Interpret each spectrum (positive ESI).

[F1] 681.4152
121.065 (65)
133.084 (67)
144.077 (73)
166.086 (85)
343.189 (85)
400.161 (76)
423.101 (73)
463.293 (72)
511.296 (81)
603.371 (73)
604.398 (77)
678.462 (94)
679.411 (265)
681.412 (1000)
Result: Ion formula C42H58NaO6+; adduct and structure open. This ion alone may not settle the call. Retention 569 s.
Fragment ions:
  m/z 121.065 C8H9O+
  m/z 463.293 C32H40NaO+
  m/z 681.412 C42H58NaO6+ precursor

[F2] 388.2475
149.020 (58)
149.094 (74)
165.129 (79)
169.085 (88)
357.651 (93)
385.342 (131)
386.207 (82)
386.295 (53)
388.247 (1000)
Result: Ion formula probably C21H35NNaO4+. This ion alone may not settle the call. Retention 518 s.

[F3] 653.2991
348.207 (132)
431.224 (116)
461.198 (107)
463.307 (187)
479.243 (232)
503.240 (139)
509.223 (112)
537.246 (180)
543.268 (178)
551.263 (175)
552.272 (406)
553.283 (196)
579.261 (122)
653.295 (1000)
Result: Ion formula probably C37H41N4O7+. This scan alone may not settle the call. Retention 614 s.
Fragment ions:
  m/z 348.207 C22H26N3O+
  m/z 537.246 C32H33N4O4+ (C5H8O3 lost)
  m/z 551.263 C33H35N4O4+ (C4H6O3 lost)
  m/z 553.283 C33H37N4O4+ (C4H4O3 lost)
  m/z 579.261 C34H35N4O5+ (C3H6O2 lost)
  m/z 653.295 C37H41N4O7+ precursor

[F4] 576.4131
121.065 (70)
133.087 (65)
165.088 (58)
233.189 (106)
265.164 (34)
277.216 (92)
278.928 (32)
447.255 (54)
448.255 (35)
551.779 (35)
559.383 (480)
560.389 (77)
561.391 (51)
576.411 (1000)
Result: [M+NH4]+ of C30H54O9, probably Anapoe-X-114, CC(C)(C)CC(C)(C)c1ccc(OCCOCCOCCOCCOCCOCCOCCOCCO)cc1. Retention 410 s.
Fragment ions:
  m/z 121.065 C8H9O+
  m/z 133.087 C6H13O3+ from *CCOCCOCCO
  m/z 233.189 C16H25O+ from *CCOc1ccc(C(C)(C)CC(C)(C)C)cc1
  m/z 265.164 C12H25O6+ from *CCOCCOCCOCCOCCOCCO
  m/z 277.216 C18H29O2+ from *CCOCCOc1ccc(C(C)(C)CC(C)(C)C)cc1
  m/z 447.255 C22H39O9+ from *c1ccc(OCCOCCOCCOCCOCCOCCOCCOCCO)cc1
  m/z 448.255 C21H38NO9+ (C9H20 lost)
  m/z 559.383 C30H55O9+ (NH3 lost)
  m/z 576.411 C30H58NO9+ precursor
Candidates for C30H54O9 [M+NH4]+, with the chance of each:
  Anapoe-X-114, CC(C)(C)CC(C)(C)c1ccc(OCCOCCOCCOCCOCCOCCOCCOCCO)cc1 (71%)
  CCCCCCCCc1ccc(OCCOCCOCCOCCOCCOCCOCCOCCO)cc1 (4%)
  none of these (25%)

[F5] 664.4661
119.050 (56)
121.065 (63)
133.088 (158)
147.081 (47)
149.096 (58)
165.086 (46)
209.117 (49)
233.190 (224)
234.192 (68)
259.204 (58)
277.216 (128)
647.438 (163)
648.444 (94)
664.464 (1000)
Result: [M+NH4]+ of C34H62O11; best candidate, uncertain: Oxtoxynol-10, CC(C)(C)CC(C)(C)c1ccc(OCCOCCOCCOCCOCCOCCOCCOCCOCCOCCO)cc1. Likely class: Benzene and substituted derivatives. Retention 407 s.
Fragment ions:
  m/z 119.050 C8H7O+
  m/z 121.065 C8H9O+
  m/z 133.088 C6H13O3+
  m/z 147.081 C10H11O+
  m/z 149.096 C10H13O+
  m/z 209.117 C12H17O3+
  m/z 233.190 C16H25O+
  m/z 259.204 C18H27O+
  m/z 277.216 C18H29O2+
  m/z 647.438 C34H63O11+ (NH3 lost)
  m/z 664.464 C34H66NO11+ precursor
Candidates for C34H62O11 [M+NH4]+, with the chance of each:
  Oxtoxynol-10, CC(C)(C)CC(C)(C)c1ccc(OCCOCCOCCOCCOCCOCCOCCOCCOCCOCCO)cc1 (55%)
  CCCCCCCCc1ccc(OCCOCCOCCOCCOCCOCCOCCOCCOCCOCCO)cc1 (10%)
  CCCCCC(C)(C)c1ccc(OCCOCCOCCOCCOCCOCCOCCOCCOCCOCCO)cc1 (4%)
  none of these (31%)

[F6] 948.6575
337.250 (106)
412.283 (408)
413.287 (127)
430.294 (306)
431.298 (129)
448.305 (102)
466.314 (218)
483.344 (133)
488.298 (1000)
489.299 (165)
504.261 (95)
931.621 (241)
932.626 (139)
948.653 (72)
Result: [2M+NH4]+ of C26H43NO6; a weak lead is glycocholic acid, CC(CCC(=O)NCC(=O)O)C1CCC2C3C(O)CC4CC(O)CCC4(C)C3CC(O)C12C or something close to it. This ion alone may not settle the call. Retention 252 s.
Fragment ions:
  m/z 931.621 C52H87N2O12+ (NH3 lost)
  m/z 932.626 C51H86N3O12+ (CH4 lost)
  m/z 948.653 C52H90N3O12+ precursor

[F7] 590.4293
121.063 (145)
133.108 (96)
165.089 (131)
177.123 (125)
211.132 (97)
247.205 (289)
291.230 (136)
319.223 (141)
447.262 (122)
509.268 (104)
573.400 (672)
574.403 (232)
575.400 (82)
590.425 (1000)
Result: [M+NH4]+ of C31H56O9; best candidate, uncertain: CCCCCCCCCc1ccc(OCCOCCOCCOCCOCCOCCOCCOCCO)cc1. This scan alone may not settle the call. Retention 465 s.
Fragment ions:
  m/z 121.063 C8H9O+
  m/z 165.089 C10H13O2+
  m/z 211.132 C12H19O3+
  m/z 247.205 C17H27O+
  m/z 291.230 C19H31O2+
  m/z 319.223 C20H31O3+
  m/z 447.262 C22H39O9+ (C9H21N lost)
  m/z 573.400 C31H57O9+ (NH3 lost)
  m/z 590.425 C31H60NO9+ precursor
Candidates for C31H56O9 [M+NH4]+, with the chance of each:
  CCCCCCCCCc1ccc(OCCOCCOCCOCCOCCOCCOCCOCCO)cc1 (53%)
  none of these (47%)

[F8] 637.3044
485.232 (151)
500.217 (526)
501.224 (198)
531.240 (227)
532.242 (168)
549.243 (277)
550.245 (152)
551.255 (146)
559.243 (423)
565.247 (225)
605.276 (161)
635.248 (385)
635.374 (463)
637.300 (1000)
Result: Ion formula probably C37H41N4O6+. Retention 619 s.
Fragment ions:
  m/z 531.240 C33H31N4O3+ (C4H10O3 lost)
  m/z 549.243 C34H33N2O5+ (C3H8N2O lost)
  m/z 551.255 C34H35N2O5+ (C3H6N2O lost)
  m/z 565.247 C33H33N4O5+ (C4H8O lost)
  m/z 605.276 C36H37N4O5+ (CH4O lost)
  m/z 637.300 C37H41N4O6+ precursor
Candidates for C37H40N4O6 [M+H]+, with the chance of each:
  C=Cc1c2[nH]c(c1C)C=C1NC(=C3c4[nH]c(c(C)c4C(=O)C3C(=O)OC)C=c3[nH]c(c(C=O)c3CC)=C2)C(CCC(=O)OCC)C1C (43%)
  none of these (57%)

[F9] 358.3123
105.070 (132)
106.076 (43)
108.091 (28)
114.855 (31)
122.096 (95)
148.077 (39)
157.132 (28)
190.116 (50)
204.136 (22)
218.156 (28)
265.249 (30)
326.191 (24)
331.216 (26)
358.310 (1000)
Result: Ion formula probably C24H40NO+. Retention 604 s.
Fragment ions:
  m/z 105.070 C8H9+
  m/z 122.096 C8H12N+
  m/z 148.077 C9H10NO+
  m/z 218.156 C14H20NO+ (C10H20 lost)
  m/z 358.310 C24H40NO+ precursor

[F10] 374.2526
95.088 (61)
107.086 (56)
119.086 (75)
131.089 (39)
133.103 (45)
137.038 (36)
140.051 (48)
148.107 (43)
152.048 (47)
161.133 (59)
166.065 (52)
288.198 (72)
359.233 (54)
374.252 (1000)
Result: [M+H]+ of C23H35NOS; a weak lead is Curacin A, C=CCC(CCC(C)=CC=CCCC=CC1CSC(C2CC2C)=N1)OC or something close to it. Retention 398 s.
Fragment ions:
  m/z 107.086 C8H11+
  m/z 119.086 C9H11+
  m/z 131.089 C7H15S+
  m/z 152.048 C11H6N+
  m/z 161.133 C12H17+
  m/z 166.065 C12H8N+
  m/z 374.252 C23H36NOS+ precursor
Candidates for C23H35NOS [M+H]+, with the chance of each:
  Curacin A, C=CCC(CCC(C)=CC=CCCC=CC1CSC(C2CC2C)=N1)OC (38%)
  C=C1C=C2C(CSCCN)CC3C4CCC(=O)C4(C)CCC3C2(C)CC1 (5%)
  CC#CCC(C)CC=CC1CCC2CC(=CCCCC(=O)NSC)CC12 (5%)
  none of these (52%)

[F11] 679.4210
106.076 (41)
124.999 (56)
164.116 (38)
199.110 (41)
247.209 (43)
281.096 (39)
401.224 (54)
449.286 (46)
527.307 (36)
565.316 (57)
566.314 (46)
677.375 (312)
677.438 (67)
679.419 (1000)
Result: Ion formula C39H60NaO8+; adduct and structure open. This ion alone may not settle the call. Retention 583 s.

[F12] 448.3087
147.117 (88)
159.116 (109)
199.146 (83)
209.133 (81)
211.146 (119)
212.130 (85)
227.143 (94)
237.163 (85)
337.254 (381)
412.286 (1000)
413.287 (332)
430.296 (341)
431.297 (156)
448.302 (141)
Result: [M+H-H2O]+ of C26H43NO6; best candidate, uncertain: glycocholic acid, CC(CCC(=O)NCC(=O)O)C1CCC2C3C(O)CC4CC(O)CCC4(C)C3CC(O)C12C. Retention 250 s.
Fragment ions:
  m/z 147.117 C11H15+
  m/z 159.116 C12H15+
  m/z 209.133 C16H17+
  m/z 211.146 C16H19+
  m/z 212.130 C11H18NO3+
  m/z 227.143 C16H19O+
  m/z 237.163 C18H21+
  m/z 337.254 C24H33O+ (C2H9NO4 lost)
  m/z 412.286 C26H38NO3+ (2 H2O lost)
  m/z 430.296 C26H40NO4+ (H2O lost)
  m/z 448.302 C26H42NO5+ precursor
Candidates, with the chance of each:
  glycocholic acid, CC(CCC(=O)NCC(=O)O)C1CCC2C3C(O)CC4CC(O)CCC4(C)C3CC(O)C12C as [M+H-H2O]+ (60%)
  7-oxo-glycolithocholate, CC(CCC(=O)NCC(=O)O)C1CCC2C3C(=O)CC4CC(O)CCC4(C)C3CCC12C as [M+H]+ (7%)
  none of these (33%)

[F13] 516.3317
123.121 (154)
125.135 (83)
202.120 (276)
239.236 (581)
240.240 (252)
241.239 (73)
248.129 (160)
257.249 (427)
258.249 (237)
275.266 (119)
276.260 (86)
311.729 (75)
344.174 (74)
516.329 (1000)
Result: Likely formula C28H47NO6 ([M+Na]+, ion C28H47NNaO6+). This scan alone may not settle the call. Retention 607 s.
Fragment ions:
  m/z 202.120 C11H17NNaO+
  m/z 239.236 C16H31O+
  m/z 248.129 C14H18NO3+
  m/z 257.249 C16H33O2+
  m/z 516.329 C28H47NNaO6+ precursor

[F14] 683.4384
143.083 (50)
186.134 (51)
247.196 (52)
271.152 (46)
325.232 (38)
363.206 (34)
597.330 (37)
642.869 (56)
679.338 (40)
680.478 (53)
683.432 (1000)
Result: Ion formula probably C35H64NaO11+. This ion alone may not settle the call. Retention 445 s.

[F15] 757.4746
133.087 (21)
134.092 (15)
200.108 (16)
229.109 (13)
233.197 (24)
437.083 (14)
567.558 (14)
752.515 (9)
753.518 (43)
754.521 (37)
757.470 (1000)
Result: Ion formula C38H70NaO13+; adduct and structure open. This ion alone may not settle the call. Retention 403 s.

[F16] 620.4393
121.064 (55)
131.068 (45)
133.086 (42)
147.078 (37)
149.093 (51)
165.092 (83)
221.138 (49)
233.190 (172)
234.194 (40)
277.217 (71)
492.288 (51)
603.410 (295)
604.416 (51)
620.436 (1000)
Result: [M+NH4]+ of C32H58O10; best candidate, uncertain: Igepal CA, CC(C)(C)CC(C)(C)c1ccc(OCCOCCOCCOCCOCCOCCOCCOCCOCCO)cc1. Likely class: Benzene and substituted derivatives. Retention 409 s.
Fragment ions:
  m/z 121.064 C8H9O+
  m/z 133.086 C6H13O3+
  m/z 165.092 C10H13O2+
  m/z 221.138 C10H21O5+
  m/z 233.190 C16H25O+
  m/z 277.217 C18H29O2+
  m/z 603.410 C32H59O10+ (NH3 lost)
  m/z 620.436 C32H62NO10+ precursor
Candidates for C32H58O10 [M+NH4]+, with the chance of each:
  Igepal CA, CC(C)(C)CC(C)(C)c1ccc(OCCOCCOCCOCCOCCOCCOCCOCCOCCO)cc1 (55%)
  CCCCCCCCc1ccc(OCCOCCOCCOCCOCCOCCOCCOCCOCCO)cc1 (13%)
  none of these (32%)

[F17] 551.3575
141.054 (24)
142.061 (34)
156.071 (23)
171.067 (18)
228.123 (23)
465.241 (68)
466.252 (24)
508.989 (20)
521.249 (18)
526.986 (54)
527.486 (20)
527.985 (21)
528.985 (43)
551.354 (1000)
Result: Ion formula probably C31H51O8+. This scan alone may not settle the call. Retention 453 s.

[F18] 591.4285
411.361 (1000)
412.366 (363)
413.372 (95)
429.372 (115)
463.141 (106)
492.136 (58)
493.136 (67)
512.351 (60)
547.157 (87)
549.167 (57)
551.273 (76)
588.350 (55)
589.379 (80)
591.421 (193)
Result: Likely formula C35H58O7 ([M+H]+, ion C35H59O7+). This scan alone may not settle the call. Retention 558 s.
Fragment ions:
  m/z 411.361 C29H47O+ (C6H12O6 lost)
  m/z 429.372 C29H49O2+ (C6H10O5 lost)
  m/z 591.421 C35H59O7+ precursor
Candidates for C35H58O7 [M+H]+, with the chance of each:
  CCC(CCC(C)C1CCC2C3C(=O)C=C4CC(OC5OC(CO)C(O)C(O)C5O)CCC4(C)C3CCC12C)C(C)C (33%)
  none of these (67%)

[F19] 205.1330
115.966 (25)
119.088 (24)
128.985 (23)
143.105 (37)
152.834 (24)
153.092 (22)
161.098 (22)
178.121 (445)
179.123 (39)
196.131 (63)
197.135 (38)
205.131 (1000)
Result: Ion formula probably C10H18N2NaO+. This scan alone may not settle the call. Retention 223 s.
Fragment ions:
  m/z 178.121 C9H17NNaO+ (HCN lost)
  m/z 205.131 C10H18N2NaO+ precursor

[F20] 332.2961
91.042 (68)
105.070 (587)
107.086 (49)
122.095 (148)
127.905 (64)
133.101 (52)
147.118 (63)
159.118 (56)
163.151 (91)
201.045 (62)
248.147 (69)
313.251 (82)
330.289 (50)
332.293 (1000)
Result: [M+H]+ of C22H37NO; a weak lead is phenylethylamide 331, CCCCCCCCCCCCCC(=O)NCCc1ccccc1 or something close to it. Retention 593 s.
Fragment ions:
  m/z 105.070 C8H9+
  m/z 107.086 C8H11+
  m/z 133.101 C10H13+ (C12H25NO lost)
  m/z 147.118 C11H15+ (C11H23NO lost)
  m/z 159.118 C12H15+ (C10H23NO lost)
  m/z 332.293 C22H38NO+ precursor
Candidates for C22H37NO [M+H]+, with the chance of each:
  phenylethylamide 331, CCCCCCCCCCCCCC(=O)NCCc1ccccc1 (31%)
  none of these (69%)

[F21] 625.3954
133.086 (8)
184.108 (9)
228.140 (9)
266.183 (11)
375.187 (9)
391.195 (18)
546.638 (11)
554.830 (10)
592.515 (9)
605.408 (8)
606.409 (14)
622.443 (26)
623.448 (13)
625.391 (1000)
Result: Ion formula C32H58NaO10+; adduct and structure open. This ion alone may not settle the call. Retention 410 s.

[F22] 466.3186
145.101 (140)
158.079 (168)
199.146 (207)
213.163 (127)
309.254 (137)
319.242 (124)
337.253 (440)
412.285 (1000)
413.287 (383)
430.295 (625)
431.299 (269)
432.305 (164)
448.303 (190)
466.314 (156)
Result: [M+H]+ of C26H43NO6, probably glycocholic acid, CC(CCC(=O)NCC(=O)O)C1CCC2C3C(O)CC4CC(O)CCC4(C)C3CC(O)C12C. Likely class: Steroids and steroid derivatives. Retention 225 s.
Fragment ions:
  m/z 145.101 C11H13+
  m/z 199.146 C15H19+
  m/z 213.163 C16H21+
  m/z 319.242 C24H31+ (C2H13NO6 lost)
  m/z 337.253 C24H33O+ (C2H11NO5 lost)
  m/z 412.285 C26H38NO3+ (3 H2O lost)
  m/z 430.295 C26H40NO4+ (2 H2O lost)
  m/z 448.303 C26H42NO5+ (H2O lost)
  m/z 466.314 C26H44NO6+ precursor
Candidates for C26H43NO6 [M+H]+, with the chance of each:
  glycocholic acid, CC(CCC(=O)NCC(=O)O)C1CCC2C3C(O)CC4CC(O)CCC4(C)C3CC(O)C12C (87%)
  none of these (13%)

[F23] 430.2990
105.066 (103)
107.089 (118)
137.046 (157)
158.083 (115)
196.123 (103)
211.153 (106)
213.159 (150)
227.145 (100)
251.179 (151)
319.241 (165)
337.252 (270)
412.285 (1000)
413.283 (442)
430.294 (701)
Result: Ion formula probably C26H40NO4+. Retention 251 s.
Fragment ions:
  m/z 158.083 C7H12NO3+
  m/z 227.145 C16H19O+
  m/z 251.179 C19H23+ (C7H17NO4 lost)
  m/z 319.241 C24H31+ (C2H9NO4 lost)
  m/z 337.252 C24H33O+ (C2H7NO3 lost)
  m/z 412.285 C26H38NO3+ (H2O lost)
  m/z 430.294 C26H40NO4+ precursor

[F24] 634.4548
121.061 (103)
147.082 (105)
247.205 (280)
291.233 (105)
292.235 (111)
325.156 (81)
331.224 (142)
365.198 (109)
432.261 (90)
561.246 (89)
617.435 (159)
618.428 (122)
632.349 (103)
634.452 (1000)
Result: Ion formula probably C33H64NO10+. Retention 462 s.
Fragment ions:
  m/z 147.082 C10H11O+
  m/z 247.205 C17H27O+
  m/z 291.233 C19H31O2+
  m/z 331.224 C21H31O3+
  m/z 432.261 C21H38NO8+
  m/z 618.428 C32H60NO10+ (CH4 lost)
  m/z 634.452 C33H64NO10+ precursor

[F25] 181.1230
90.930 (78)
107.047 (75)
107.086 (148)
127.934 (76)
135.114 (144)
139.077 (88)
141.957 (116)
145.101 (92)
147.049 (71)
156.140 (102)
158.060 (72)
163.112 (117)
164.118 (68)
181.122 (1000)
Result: Likely formula C11H16O2 ([M+H]+, ion C11H17O2+). Retention 260 s.

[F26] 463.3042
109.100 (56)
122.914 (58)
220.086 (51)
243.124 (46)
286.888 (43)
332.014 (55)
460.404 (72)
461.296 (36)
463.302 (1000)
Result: Ion formula probably C27H43O6+. This scan alone may not settle the call. Retention 451 s.

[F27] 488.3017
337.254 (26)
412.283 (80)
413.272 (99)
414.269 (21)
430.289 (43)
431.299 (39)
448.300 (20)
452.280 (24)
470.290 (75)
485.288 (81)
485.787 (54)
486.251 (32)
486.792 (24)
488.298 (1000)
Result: [M+Na]+ of C26H43NO6; a weak lead is glycocholic acid, CC(CCC(=O)NCC(=O)O)C1CCC2C3C(O)CC4CC(O)CCC4(C)C3CC(O)C12C or something close to it. Likely class: Steroids and steroid derivatives. Retention 252 s.
Fragment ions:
  m/z 413.272 C26H37O4+ (H6NNaO2 lost)
  m/z 414.269 C25H36NO4+ (CH7NaO2 lost)
  m/z 430.289 C24H41NNaO4+ (C2H2O2 lost)
  m/z 470.290 C26H41NNaO5+ (H2O lost)
  m/z 488.298 C26H43NNaO6+ precursor

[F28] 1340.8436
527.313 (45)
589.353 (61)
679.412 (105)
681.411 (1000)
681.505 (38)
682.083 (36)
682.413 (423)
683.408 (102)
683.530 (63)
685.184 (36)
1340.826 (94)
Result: Ion formula probably C84H116NaO12+. The selected precursor is its M+1 isotope peak. Retention 572 s.

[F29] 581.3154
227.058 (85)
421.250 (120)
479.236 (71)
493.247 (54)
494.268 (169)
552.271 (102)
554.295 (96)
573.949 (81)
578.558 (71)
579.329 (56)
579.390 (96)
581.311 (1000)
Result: Likely formula C35H40N4O4 ([M+H]+, ion C35H41N4O4+). This scan alone may not settle the call. Retention 518 s.
Fragment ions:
  m/z 479.236 C31H31N2O3+ (C4H10N2O lost)
  m/z 493.247 C32H33N2O3+ (C3H8N2O lost)
  m/z 494.268 C33H36NO3+ (C2H5N3O lost)
  m/z 554.295 C34H40N3O4+ (HCN lost)
  m/z 581.311 C35H41N4O4+ precursor

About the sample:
Species: Cyanobacteria
Acquired on: maXis
Preparation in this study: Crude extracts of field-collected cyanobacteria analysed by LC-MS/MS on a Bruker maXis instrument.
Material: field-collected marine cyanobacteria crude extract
Method: maXis LC-MS/MS
Data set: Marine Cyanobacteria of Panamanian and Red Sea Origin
